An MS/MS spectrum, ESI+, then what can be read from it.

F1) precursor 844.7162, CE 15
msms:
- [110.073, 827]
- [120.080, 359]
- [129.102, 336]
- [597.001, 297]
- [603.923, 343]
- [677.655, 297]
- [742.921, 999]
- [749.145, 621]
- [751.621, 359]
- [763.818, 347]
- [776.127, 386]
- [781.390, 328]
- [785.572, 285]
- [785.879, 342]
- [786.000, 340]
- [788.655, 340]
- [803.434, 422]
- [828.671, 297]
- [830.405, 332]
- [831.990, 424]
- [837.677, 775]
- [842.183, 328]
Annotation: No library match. Formula: undetermined. Mass differences fit C4H8 to 788.655. By mass alone: 120.080 C8H10N+. The spectrum may be mixed. Retention 16.1 min.

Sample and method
Instrument: Waters SYNAPT G2-S
